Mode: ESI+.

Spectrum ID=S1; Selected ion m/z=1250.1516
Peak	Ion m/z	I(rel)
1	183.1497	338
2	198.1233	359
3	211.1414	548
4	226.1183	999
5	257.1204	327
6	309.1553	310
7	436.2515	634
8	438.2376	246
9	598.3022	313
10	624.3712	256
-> Unassigned. Elutes at 299 s.

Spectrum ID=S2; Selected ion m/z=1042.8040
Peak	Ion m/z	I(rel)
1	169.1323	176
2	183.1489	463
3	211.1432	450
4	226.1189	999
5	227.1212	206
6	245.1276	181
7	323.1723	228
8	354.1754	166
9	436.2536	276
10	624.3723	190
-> No confident match or formula. Elutes at 299 s.

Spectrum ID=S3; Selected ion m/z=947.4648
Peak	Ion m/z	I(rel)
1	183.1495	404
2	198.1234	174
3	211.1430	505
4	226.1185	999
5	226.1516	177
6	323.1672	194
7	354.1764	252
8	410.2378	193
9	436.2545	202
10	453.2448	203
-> No confident match or formula. Elutes at 302 s.

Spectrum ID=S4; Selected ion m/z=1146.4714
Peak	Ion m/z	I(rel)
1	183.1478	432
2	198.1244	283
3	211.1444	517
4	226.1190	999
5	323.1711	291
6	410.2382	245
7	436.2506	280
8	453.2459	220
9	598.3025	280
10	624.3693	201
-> No confident match or formula. Elutes at 302 s.

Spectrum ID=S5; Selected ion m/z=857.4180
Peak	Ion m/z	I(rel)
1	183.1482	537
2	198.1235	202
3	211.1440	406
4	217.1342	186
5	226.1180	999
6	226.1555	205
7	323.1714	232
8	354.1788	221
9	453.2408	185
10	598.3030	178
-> Unassigned. Elutes at 304 s.

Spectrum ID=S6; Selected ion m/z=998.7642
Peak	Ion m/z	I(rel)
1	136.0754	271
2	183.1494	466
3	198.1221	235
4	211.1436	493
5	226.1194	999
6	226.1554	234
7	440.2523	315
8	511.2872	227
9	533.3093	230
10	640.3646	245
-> No annotation. Elutes at 306 s.

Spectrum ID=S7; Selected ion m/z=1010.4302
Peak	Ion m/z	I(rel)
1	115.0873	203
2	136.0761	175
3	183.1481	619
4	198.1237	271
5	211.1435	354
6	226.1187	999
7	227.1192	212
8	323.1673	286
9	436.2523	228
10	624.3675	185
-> By mass alone: 136.0761 C8H10NO+, 115.0873 C5H11N2O+. Commonly read as 136.0761 (tyrosine immonium), though other structures fit. Elutes at 308 s.

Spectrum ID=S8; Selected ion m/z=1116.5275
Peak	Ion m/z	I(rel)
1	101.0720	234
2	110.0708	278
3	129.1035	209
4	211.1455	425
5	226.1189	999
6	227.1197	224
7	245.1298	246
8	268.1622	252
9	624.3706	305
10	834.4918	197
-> By mass alone: 110.0708 C5H8N3+. Commonly read as 110.0708 (histidine immonium), though other structures fit. Elutes at 312 s.

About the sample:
Sample origin: Homo sapiens
Instrument: maXis
This injection: material: breast milk; method: positive ESI, C18 RP-UPLC, maXis Impact, 5 uL injection; clinical group: healthy; extract: methanol-water (4:1)
